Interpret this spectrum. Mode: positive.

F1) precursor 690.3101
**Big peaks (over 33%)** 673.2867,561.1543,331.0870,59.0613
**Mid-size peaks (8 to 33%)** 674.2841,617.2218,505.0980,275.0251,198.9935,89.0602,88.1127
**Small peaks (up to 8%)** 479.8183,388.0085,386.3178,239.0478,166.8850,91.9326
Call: Losses from the precursor: NH3 to 673.2867. Fragments with one fitting formula: 89.0602 C4H9O2+, 88.1127 C5H14N+, 59.0613 C2H7N2+. Formula: undetermined. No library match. RT 180 s.

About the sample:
Organism or sample type: Homo sapiens
Mass spectrometer: Q-Exactive
Preparation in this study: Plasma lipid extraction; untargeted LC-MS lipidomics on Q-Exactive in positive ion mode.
Material: plasma
Clinical group: early-stage lung cancer
Method: positive mode LC-MS, Q-Exactive
Data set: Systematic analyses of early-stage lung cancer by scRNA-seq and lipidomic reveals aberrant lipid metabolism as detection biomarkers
